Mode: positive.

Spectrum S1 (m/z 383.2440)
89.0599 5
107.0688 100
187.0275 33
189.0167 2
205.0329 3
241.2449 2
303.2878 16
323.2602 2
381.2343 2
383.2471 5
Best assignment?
Likely 2-(2-tetradecoxyethoxy)ethyl hydrogen sulfate, CCCCCCCCCCCCCCOCCOCCOS(=O)(=O)O or a close isomer (C18H38O6S, [M+H]+). Estimated probability 0.73. It comes off at 6.6 min.
Chance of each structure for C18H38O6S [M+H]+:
- 2-(2-tetradecoxyethoxy)ethyl hydrogen sulfate, CCCCCCCCCCCCCCOCCOCCOS(=O)(=O)O (0.73)
- not listed (0.27)
Peak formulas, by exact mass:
- m/z 89.0599 C4H9O2+
- m/z 107.0688 C4H11O3+
- m/z 187.0275 C4H11O6S+
- m/z 303.2878 C18H39O3+
- m/z 383.2471 C18H39O6S+ (precursor)

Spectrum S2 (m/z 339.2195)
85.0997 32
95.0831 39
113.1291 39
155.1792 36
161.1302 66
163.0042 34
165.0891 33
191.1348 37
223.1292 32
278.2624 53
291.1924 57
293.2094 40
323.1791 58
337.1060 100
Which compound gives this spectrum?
Tentative composition C16H35O5S+. This scan alone may not settle the call. Some main peaks are unassigned, so the spectrum may be mixed. It comes off at 6.4 min.

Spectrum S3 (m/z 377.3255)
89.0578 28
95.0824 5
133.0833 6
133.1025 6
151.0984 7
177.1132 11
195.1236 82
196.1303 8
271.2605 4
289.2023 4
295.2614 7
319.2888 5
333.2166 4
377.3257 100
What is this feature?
Tentative composition C21H45O5+. Estimated probability 0.63. It comes off at 6.7 min.
Chance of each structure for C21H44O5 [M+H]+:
- 2-[2-[2-(2-tridecoxyethoxy)ethoxy]ethoxy]ethanol, CCCCCCCCCCCCCOCCOCCOCCOCCO (0.38)
- not listed (0.62)
Peak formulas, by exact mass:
- m/z 195.1236 C8H19O5+
- m/z 271.2605 C17H35O2+
- m/z 295.2614 C19H35O2+
- m/z 377.3257 C21H45O5+ (precursor)

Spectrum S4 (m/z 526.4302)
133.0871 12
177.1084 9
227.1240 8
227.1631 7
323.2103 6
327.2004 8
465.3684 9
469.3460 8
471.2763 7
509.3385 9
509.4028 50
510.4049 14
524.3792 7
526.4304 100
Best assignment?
Tentative composition C27H60NO8+. Another ion of the same compound would help confirm this. It comes off at 6.7 min.

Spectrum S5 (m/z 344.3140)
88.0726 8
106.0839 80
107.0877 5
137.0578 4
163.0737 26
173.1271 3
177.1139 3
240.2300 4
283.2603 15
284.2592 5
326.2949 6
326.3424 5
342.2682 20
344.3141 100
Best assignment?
Composition C20H42NO3+; not identified further. This scan alone may not settle the call. Some main peaks are unassigned, so the spectrum may be mixed. It comes off at 6.7 min.

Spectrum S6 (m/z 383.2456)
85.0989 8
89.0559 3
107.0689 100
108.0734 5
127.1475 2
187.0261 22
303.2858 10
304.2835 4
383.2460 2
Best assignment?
[M+H]+ of C18H38O6S; a weak lead is 2-(2-tetradecoxyethoxy)ethyl hydrogen sulfate, CCCCCCCCCCCCCCOCCOCCOS(=O)(=O)O or something close to it. This scan alone may not settle the call. Estimated probability 0.60. It comes off at 6.6 min.
Chance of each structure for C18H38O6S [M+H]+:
- 2-(2-tetradecoxyethoxy)ethyl hydrogen sulfate, CCCCCCCCCCCCCCOCCOCCOS(=O)(=O)O (0.60)
- not listed (0.40)
Peak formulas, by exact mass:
- m/z 107.0689 C4H11O3+
- m/z 187.0261 C4H11O6S+
- m/z 383.2460 C18H39O6S+ (precursor)

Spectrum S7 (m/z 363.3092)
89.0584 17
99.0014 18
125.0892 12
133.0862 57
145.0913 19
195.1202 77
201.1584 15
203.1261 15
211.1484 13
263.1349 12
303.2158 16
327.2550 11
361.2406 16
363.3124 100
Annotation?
Tentative composition C20H43O5+. Some main peaks are unassigned, so the spectrum may be mixed. It comes off at 6.7 min.

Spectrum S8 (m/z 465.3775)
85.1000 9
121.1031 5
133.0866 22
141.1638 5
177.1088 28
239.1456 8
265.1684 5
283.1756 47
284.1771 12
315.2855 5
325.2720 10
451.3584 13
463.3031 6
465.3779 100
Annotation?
Tentative composition C25H53O7+. Estimated probability 0.84. It comes off at 6.7 min.
Chance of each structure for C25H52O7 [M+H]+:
- CCCCCCCCC(CCCC)OCCOCCOCCOCCOCCOCCO (0.12)
- CCCCCCCCCCCCCOCCOCCOCCOCCOCCOCCO (0.11)
- CCCCCCCC(CCCCC)OCCOCCOCCOCCOCCOCCO (0.10)
- CCCCCCCCOCCOCCOCCOCCOCCOCCOCCCCC (0.06)
- CCCCCCCCCCCCCCOCCOCCOCCOCCOCC(O)CO (0.05)
- not listed (0.56)
Peak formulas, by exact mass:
- m/z 85.1000 C6H13+
- m/z 141.1638 C10H21+
- m/z 283.1756 C12H27O7+
- m/z 451.3584 C24H51O7+
- m/z 465.3779 C25H53O7+ (precursor)

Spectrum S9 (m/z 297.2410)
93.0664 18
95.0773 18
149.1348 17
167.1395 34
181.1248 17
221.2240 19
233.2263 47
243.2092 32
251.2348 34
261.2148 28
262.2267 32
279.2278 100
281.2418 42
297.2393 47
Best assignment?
Composition C18H33O3+; not identified further. It comes off at 6.5 min.

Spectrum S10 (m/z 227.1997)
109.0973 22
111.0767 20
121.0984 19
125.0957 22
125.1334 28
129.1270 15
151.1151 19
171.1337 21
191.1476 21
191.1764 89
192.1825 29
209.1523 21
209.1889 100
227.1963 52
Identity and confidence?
Neutral losses: H2O to 209.1889. Small ions: 125.1334 C9H17+. It comes off at 6.5 min.

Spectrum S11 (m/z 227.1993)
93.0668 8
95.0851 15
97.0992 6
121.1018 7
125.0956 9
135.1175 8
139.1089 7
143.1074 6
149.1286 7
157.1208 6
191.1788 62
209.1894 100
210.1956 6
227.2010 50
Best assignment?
[M+H]+ of C14H26O2; a weak lead is delta-Tetradecalactone, CCCCCCCCCC1CCCC(=O)O1 or something close to it. Estimated probability 0.51. It comes off at 6.6 min.
Chance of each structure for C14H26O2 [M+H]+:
- delta-Tetradecalactone, CCCCCCCCCC1CCCC(=O)O1 (0.36)
- gamma-Tetradecalactone, CCCCCCCCCCC1CCC(=O)O1 (0.07)
- 8-heptyloxocan-2-one, CCCCCCCC1CCCCCC(=O)O1 (0.04)
- not listed (0.53)
Peak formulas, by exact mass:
- m/z 95.0851 C7H11+
- m/z 121.1018 C9H13+
- m/z 125.0956 C8H13O+
- m/z 143.1074 C8H15O2+
- m/z 157.1208 C9H17O2+
- m/z 191.1788 C14H23+
- m/z 209.1894 C14H25O+
- m/z 227.2010 C14H27O2+ (precursor)

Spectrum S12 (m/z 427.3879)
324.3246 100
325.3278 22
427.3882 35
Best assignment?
[M+H]+ of C25H50N2O3; a weak lead is carboxymethyl-dimethyl-[3-(octadecanoylamino)propyl]azanium, CCCCCCCCCCCCCCCCCC(=O)NCCC[N+](C)(C)CC(=O)[O-] or something close to it. Estimated probability 0.69. It comes off at 6.4 min.
Chance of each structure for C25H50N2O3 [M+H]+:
- carboxymethyl-dimethyl-[3-(octadecanoylamino)propyl]azanium, CCCCCCCCCCCCCCCCCC(=O)NCCC[N+](C)(C)CC(=O)[O-] (0.69)
- CC(C)CCCCCCCCCCCCCCC(=O)NCCC[N+](C)(C)CC(=O)[O-] (0.06)
- not listed (0.25)
Peak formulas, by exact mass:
- m/z 324.3246 C21H42NO+
- m/z 427.3882 C25H51N2O3+ (precursor)

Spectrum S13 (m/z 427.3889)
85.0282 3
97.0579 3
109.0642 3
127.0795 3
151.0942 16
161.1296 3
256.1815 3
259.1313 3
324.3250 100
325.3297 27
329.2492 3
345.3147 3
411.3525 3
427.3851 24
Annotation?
Likely formula C25H50N2O3 ([M+H]+, ion C25H51N2O3+). Estimated probability 0.81. It comes off at 6.6 min.
Chance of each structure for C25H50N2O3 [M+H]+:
- carboxymethyl-dimethyl-[3-(octadecanoylamino)propyl]azanium, CCCCCCCCCCCCCCCCCC(=O)NCCC[N+](C)(C)CC(=O)[O-] (0.24)
- CC(C)CCCCCCCCCCCCCCC(=O)NCCC[N+](C)(C)CC(=O)[O-] (0.04)
- not listed (0.72)
Peak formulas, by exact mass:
- m/z 324.3250 C21H42NO+
- m/z 427.3851 C25H51N2O3+ (precursor)

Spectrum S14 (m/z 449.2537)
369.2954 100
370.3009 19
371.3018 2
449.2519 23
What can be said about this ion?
Likely 2-[2-(2-tetradecoxyethoxy)ethoxy]ethyl hydrogen sulfate, CCCCCCCCCCCCCCOCCOCCOCCOS(=O)(=O)O or a close isomer (C20H42O7S, [M+Na]+). Estimated probability 0.79. It comes off at 6.7 min.
Chance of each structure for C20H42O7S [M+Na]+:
- 2-[2-(2-tetradecoxyethoxy)ethoxy]ethyl hydrogen sulfate, CCCCCCCCCCCCCCOCCOCCOCCOS(=O)(=O)O (0.79)
- not listed (0.21)
Peak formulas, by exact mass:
- m/z 369.2954 C20H42NaO4+
- m/z 449.2519 C20H42NaO7S+ (precursor)

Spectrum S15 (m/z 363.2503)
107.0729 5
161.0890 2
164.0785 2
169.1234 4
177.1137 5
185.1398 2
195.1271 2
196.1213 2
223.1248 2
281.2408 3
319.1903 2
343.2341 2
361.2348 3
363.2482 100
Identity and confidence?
Tentative composition C20H36NaO4+. This scan alone may not settle the call. It comes off at 6.5 min.

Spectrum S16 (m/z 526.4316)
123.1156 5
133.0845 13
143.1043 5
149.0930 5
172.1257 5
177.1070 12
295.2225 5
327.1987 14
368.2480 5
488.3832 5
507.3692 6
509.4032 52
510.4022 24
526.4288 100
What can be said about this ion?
Tentative composition C27H60NO8+. Another ion of the same compound would help confirm this. Estimated probability 0.79. It comes off at 6.7 min.
Peak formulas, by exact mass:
- m/z 123.1156 C9H15+
- m/z 327.1987 C14H31O8+
- m/z 509.4032 C27H57O8+
- m/z 510.4022 C26H56NO8+
- m/z 526.4288 C27H60NO8+ (precursor)

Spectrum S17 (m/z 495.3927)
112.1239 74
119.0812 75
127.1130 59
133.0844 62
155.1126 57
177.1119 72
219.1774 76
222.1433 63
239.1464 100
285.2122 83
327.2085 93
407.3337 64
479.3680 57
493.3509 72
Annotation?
Tentative composition C26H55O8+. This scan alone may not settle the call. Some main peaks are unassigned, so the spectrum may be mixed. It comes off at 6.4 min.

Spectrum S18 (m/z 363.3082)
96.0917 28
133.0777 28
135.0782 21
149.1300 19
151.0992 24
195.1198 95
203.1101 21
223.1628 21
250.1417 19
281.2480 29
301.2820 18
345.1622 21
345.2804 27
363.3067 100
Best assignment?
Tentative composition C20H43O5+. This scan alone may not settle the call. Some main peaks are unassigned, so the spectrum may be mixed. It comes off at 6.4 min.

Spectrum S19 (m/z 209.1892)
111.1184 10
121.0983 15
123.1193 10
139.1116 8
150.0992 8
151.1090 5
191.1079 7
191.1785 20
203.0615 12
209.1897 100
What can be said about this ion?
Likely formula C14H24O ([M+H]+, ion C14H25O+). It comes off at 6.6 min.

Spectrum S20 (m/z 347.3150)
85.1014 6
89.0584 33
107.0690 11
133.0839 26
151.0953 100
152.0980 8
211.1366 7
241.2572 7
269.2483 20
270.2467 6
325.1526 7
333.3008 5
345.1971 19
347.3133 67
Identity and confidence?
Likely formula C20H42O4 ([M+H]+, ion C20H43O4+). This scan alone may not settle the call. Estimated probability 0.86. It comes off at 6.7 min.
Chance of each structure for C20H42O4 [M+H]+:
- 2-[2-(2-tetradecoxyethoxy)ethoxy]ethanol, CCCCCCCCCCCCCCOCCOCCOCCO (0.35)
- not listed (0.65)
Peak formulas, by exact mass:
- m/z 85.1014 C6H13+
- m/z 107.0690 C4H11O3+
- m/z 151.0953 C6H15O4+
- m/z 269.2483 C17H33O2+
- m/z 333.3008 C19H41O4+
- m/z 347.3133 C20H43O4+ (precursor)

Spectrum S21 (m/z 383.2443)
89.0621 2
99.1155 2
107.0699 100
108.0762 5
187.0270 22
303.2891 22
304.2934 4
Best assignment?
Likely 2-(2-tetradecoxyethoxy)ethyl hydrogen sulfate, CCCCCCCCCCCCCCOCCOCCOS(=O)(=O)O or a close isomer (C18H38O6S, [M+H]+). Estimated probability 0.75. It comes off at 6.6 min.
Chance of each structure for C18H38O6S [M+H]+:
- 2-(2-tetradecoxyethoxy)ethyl hydrogen sulfate, CCCCCCCCCCCCCCOCCOCCOS(=O)(=O)O (0.75)
- not listed (0.25)
Peak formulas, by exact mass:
- m/z 107.0699 C4H11O3+
- m/z 187.0270 C4H11O6S+
- m/z 303.2891 C18H39O3+

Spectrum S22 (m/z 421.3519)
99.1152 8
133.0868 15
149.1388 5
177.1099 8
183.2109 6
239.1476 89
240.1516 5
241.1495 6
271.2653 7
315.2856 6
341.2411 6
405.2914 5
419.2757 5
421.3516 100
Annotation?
Likely formula C23H48O6 ([M+H]+, ion C23H49O6+). Likely class: Organooxygen compounds. Estimated probability 0.80. It comes off at 6.6 min.
Chance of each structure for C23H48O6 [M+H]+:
- 2-[2-[2-[2-(2-tridecoxyethoxy)ethoxy]ethoxy]ethoxy]ethanol, CCCCCCCCCCCCCOCCOCCOCCOCCOCCO (0.08)
- CCCCCCCCCC(CCC)OCCOCCOCCOCCOCCO (0.03)
- not listed (0.89)
Peak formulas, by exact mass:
- m/z 183.2109 C13H27+
- m/z 239.1476 C10H23O6+
- m/z 421.3516 C23H49O6+ (precursor)

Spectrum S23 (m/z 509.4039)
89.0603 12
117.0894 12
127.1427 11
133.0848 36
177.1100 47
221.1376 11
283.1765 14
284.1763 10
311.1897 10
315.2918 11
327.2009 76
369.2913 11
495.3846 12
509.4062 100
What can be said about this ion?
Tentative composition C27H57O8+. Estimated probability 0.86. It comes off at 6.7 min.
Chance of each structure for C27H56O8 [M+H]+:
- CCCCCCCCCCCCCOCCOCCOCCOCCOCCOCCOCCO (0.05)
- CCCCCCCCC(CCCC)OCCOCCOCCOCCOCCOCCOCCO (0.04)
- CCCCCCCC(CCCCC)OCCOCCOCCOCCOCCOCCOCCO (0.03)
- CC(C)CCCCCCCCCCOCCOCCOCCOCCOCCOCCOCCO (0.03)
- CCCCCCCOCCOCCOCCOCCOCCOCCOCCOCCCCCC (0.03)
- not listed (0.82)
Peak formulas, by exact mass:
- m/z 283.1765 C12H27O7+
- m/z 327.2009 C14H31O8+
- m/z 495.3846 C26H55O8+
- m/z 509.4062 C27H57O8+ (precursor)

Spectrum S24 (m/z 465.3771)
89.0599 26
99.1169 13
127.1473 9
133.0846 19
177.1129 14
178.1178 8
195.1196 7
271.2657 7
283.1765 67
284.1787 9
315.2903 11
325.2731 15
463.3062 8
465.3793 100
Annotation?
Tentative composition C25H53O7+. Estimated probability 0.84. It comes off at 6.6 min.
Chance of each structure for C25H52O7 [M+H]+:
- CCCCCCCCCCCCCOCCOCCOCCOCCOCCOCCO (0.37)
- CCCCCCCCC(CCCC)OCCOCCOCCOCCOCCOCCO (0.08)
- CCCCCCCC(CCCCC)OCCOCCOCCOCCOCCOCCO (0.07)
- CC(C)CCCCCCCCCCOCCOCCOCCOCCOCCOCCO (0.06)
- CCCCCCC(CCCCC)COCCOCCOCCOCCOCCOCCO (0.05)
- not listed (0.37)
Peak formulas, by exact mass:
- m/z 99.1169 C7H15+
- m/z 127.1473 C9H19+
- m/z 283.1765 C12H27O7+
- m/z 315.2903 C19H39O3+
- m/z 465.3793 C25H53O7+ (precursor)

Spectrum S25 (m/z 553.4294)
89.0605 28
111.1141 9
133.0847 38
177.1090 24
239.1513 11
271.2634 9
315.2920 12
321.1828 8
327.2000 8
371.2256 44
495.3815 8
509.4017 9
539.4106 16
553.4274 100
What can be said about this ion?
Tentative composition C29H61O9+. Likely class: Organooxygen compounds. Estimated probability 0.79. It comes off at 6.7 min.
Peak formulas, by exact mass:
- m/z 89.0605 C4H9O2+
- m/z 133.0847 C6H13O3+
- m/z 271.2634 C17H35O2+
- m/z 327.2000 C14H31O8+
- m/z 371.2256 C16H35O9+
- m/z 509.4017 C27H57O8+
- m/z 539.4106 C28H59O9+
- m/z 553.4274 C29H61O9+ (precursor)

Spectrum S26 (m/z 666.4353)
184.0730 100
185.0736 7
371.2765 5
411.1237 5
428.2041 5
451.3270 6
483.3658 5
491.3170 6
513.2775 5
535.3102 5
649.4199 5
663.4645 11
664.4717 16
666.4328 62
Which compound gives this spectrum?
Tentative composition C33H65NO10P+. Likely class: Glycerophospholipids. Estimated probability 0.58. It comes off at 6.4 min.
Peak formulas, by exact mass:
- m/z 184.0730 C5H15NO4P+
- m/z 371.2765 C21H39O5+
- m/z 428.2041 C17H35NO9P+
- m/z 483.3658 C28H51O6+
- m/z 513.2775 C23H46O10P+
- m/z 666.4328 C33H65NO10P+ (precursor)

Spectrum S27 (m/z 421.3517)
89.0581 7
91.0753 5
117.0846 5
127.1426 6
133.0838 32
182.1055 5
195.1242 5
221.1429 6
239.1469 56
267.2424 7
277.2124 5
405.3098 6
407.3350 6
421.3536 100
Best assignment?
Tentative composition C23H49O6+. It comes off at 6.7 min.

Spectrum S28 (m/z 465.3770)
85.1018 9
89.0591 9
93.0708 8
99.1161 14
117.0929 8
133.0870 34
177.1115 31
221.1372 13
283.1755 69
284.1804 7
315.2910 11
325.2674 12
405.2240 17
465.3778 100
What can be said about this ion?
Tentative composition C25H53O7+. Estimated probability 0.83. It comes off at 6.6 min.
Chance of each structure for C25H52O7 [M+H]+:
- CCCCCCCCCCCCCOCCOCCOCCOCCOCCOCCO (0.30)
- CCCCCCCCC(CCCC)OCCOCCOCCOCCOCCOCCO (0.08)
- CCCCCCCC(CCCCC)OCCOCCOCCOCCOCCOCCO (0.06)
- CCCCCCCOCCOCCOCCOCCOCCOCCOCCCCCC (0.05)
- CCCCCCC(CCCCC)COCCOCCOCCOCCOCCOCCO (0.04)
- not listed (0.47)
Peak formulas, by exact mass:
- m/z 85.1018 C6H13+
- m/z 93.0708 C7H9+
- m/z 99.1161 C7H15+
- m/z 283.1755 C12H27O7+
- m/z 315.2910 C19H39O3+
- m/z 465.3778 C25H53O7+ (precursor)

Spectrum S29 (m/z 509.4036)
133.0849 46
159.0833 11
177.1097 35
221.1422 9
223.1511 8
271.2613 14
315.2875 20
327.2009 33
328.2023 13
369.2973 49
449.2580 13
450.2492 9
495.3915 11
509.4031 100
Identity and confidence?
Tentative composition C27H57O8+. It comes off at 6.7 min.

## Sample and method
Source: Homo sapiens
Acquired on: maXis
Preparation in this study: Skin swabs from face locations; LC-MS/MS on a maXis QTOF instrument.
Material: facial skin swab
Time: day 1, 0 hours after first use
Treatment: Colgate facial cleanser
Data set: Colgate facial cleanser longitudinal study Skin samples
